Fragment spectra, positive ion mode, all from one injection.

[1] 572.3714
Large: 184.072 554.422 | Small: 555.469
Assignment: Best ion formula, uncertain: C30H55NO7P+. Some main peaks are unassigned, so the spectrum may be mixed. Eluted at 7.8 min.

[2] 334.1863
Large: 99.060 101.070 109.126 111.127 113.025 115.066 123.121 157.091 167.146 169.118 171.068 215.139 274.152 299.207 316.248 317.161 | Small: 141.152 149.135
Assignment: The ion is C15H28NO7+. This scan alone may not settle the call. Eluted at 7.5 min.

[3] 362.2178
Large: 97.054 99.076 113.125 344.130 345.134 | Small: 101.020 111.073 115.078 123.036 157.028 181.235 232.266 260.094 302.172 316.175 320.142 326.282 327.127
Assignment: Best ion formula, uncertain: C17H32NO7+. This scan alone may not settle the call. Eluted at 7.4 min.

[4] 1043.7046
Large: 104.107 [C5H14NO+] 184.074 [C5H15NO4P+] 504.346 [C26H51NO6P+] 522.356 | Small: 258.111 339.290 523.358
Assignment: The ion is C52H105N2O14P2+. Class: Glycerophospholipids. Eluted at 7.8 min.

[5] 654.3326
Large: 184.074 [C5H15NO4P+] 525.180 [C25H35O8P2+] 581.243 [C29H43O8P2+ (C4H11N lost)] 637.306 [C33H51O8P2+ (NH3 lost)] | Small: 195.047 206.812 369.183 [C19H30O5P+] 369.319 393.086 [C15H23O8P2+] 437.147 478.003 498.443 504.193 525.565 593.322 598.268 [C29H46NO8P2+ (C4H8 lost)] 654.332 [C33H54NO8P2+ precursor]
Assignment: Best ion formula, uncertain: C33H54NO8P2+. Eluted at 7.9 min.
Structure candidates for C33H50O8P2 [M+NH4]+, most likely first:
  CC(C)(C)c1ccc(OP2(=O)OCC3(CO2)COP(=O)(Oc2ccc(C(C)(C)C)cc2C(C)(C)C)OC3)c(C(C)(C)C)c1 (33%)
  not listed (67%)

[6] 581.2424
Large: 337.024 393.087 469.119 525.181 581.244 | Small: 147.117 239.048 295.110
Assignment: Precursor loses C4H8 to 525.181. Low-mass fragments fit 147.117 C11H15+. Formula candidates: C30H37N4O6S+ 0.13. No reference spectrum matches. Eluted at 8.0 min.

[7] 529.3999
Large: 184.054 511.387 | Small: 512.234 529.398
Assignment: The ion is C32H53N2O4+. This scan alone may not settle the call. Eluted at 8.1 min.

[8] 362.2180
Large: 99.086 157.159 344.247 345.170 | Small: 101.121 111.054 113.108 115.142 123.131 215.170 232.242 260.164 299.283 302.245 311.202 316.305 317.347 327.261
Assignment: Best ion formula, uncertain: C17H32NO7+. This scan alone may not settle the call. Eluted at 8.2 min.

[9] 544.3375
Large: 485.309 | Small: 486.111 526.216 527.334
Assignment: The ion is C26H52NNaO7P+. This scan alone may not settle the call. Some main peaks are unassigned, so the spectrum may be mixed. Eluted at 8.0 min.

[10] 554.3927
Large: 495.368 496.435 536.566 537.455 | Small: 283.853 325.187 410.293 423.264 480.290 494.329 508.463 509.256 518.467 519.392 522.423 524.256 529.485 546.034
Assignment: Best ion formula, uncertain: C26H57N3O7P+. This scan alone may not settle the call. Eluted at 7.7 min.

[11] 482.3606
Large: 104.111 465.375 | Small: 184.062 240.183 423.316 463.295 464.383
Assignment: The ion is C24H53NO6P+. This scan alone may not settle the call. Eluted at 8.3 min.

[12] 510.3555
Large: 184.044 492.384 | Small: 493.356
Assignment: Best ion formula, uncertain: C25H53NO7P+. Some main peaks are unassigned, so the spectrum may be mixed. Eluted at 8.2 min.

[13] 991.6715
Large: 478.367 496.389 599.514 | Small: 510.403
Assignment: The ion is C48H101N2O14P2+. This scan alone may not settle the call. Eluted at 7.7 min.

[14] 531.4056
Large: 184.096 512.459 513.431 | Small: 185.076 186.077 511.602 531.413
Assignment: Best ion formula, uncertain: C33H55O5+. This scan alone may not settle the call. Some main peaks are unassigned, so the spectrum may be mixed. Eluted at 7.8 min.

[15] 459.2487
Large: 146.982 [C2H5NaO4P+] 313.274 [C19H37O3+] 459.249 [C21H41NaO7P+ precursor] | Small: 176.992 335.256 415.222 [C19H37NaO6P+ (C2H4O lost)]
Assignment: [M+Na]+ of C21H41O7P; a weak lead is C=COP(=O)(O)OCC(O)COC(=O)CCCCCCCCCCCCCCC or something close to it. Eluted at 7.6 min.
Structure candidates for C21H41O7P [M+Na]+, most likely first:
  C=COP(=O)(O)OCC(O)COC(=O)CCCCCCCCCCCCCCC (25%)
  CCCCCCCCCCCCCCCC(=O)OCC(O)COP1(=O)OCCO1 (in silico) (10%)
  not listed (65%)

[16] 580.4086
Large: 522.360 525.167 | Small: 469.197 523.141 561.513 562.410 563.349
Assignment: Best ion formula, uncertain: C28H59N3O7P+. This scan alone may not settle the call. Some main peaks are unassigned, so the spectrum may be mixed. Eluted at 7.9 min.

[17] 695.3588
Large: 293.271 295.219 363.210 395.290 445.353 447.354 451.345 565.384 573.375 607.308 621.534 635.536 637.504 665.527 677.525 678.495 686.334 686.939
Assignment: Best ion formula, uncertain: C35H57N2O8P2+. Another ion of the same compound would help confirm this. Eluted at 8.0 min.

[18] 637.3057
Large: 393.087 [C15H23O8P2+] 525.181 [C25H35O8P2+] 581.243 [C29H43O8P2+ (C4H8 lost)] | Small: 337.024 [C11H15O8P2+] 469.119 [C21H27O8P2+] 637.307 [C33H51O8P2+ precursor]
Assignment: Best ion formula, uncertain: C33H51O8P2+. Another ion of the same compound would help confirm this. Eluted at 7.9 min.

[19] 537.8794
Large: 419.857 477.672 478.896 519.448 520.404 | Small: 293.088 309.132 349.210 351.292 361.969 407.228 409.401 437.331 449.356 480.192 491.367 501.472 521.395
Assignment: Likely inorganic or metal-containing ion. This scan alone may not settle the call. Eluted at 7.4 min.

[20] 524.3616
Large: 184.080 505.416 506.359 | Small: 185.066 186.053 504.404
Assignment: The ion is C26H53NO7P+. What was isolated is the M+2 isotope of that ion. Eluted at 7.8 min.

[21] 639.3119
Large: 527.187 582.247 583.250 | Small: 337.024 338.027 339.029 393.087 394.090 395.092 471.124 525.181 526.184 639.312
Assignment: Precursor loses C4H8 to 583.250. Formula candidates: C31H47N2O12+ 0.13. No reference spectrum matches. Eluted at 8.0 min.

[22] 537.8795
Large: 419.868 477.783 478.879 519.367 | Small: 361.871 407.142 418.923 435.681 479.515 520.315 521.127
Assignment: Likely inorganic or metal-containing ion. Eluted at 8.4 min.

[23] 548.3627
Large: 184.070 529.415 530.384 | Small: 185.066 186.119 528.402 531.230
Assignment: Best ion formula, uncertain: C28H53NO7P+. What was isolated is the M+2 isotope of that ion. Eluted at 7.3 min.

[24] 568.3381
Large: 104.107 [C5H14NO+] 509.264 [C25H43NaO7P+ (C3H9N lost)] | Small: 146.982 [C2H5NaO4P+] 568.337 [C28H52NNaO7P+ precursor]
Assignment: Ion C28H52NNaO7P+, likely [M+Na]+ of C28H52NO7P; structure open. Eluted at 7.4 min.

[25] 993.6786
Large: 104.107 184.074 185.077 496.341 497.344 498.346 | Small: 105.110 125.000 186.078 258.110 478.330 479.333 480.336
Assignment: Best ion formula, uncertain: C48H101N2O14P2+. What was isolated is the M+2 isotope of that ion. Eluted at 7.6 min.

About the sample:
Acquired on: LTQ Velos ETD
Study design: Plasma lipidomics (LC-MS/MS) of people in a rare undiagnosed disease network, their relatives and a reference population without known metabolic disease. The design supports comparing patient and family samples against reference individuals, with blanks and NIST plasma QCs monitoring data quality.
Method: LC-MS/MS lipidomics positive mode
Run type: pooled QC
Dataset: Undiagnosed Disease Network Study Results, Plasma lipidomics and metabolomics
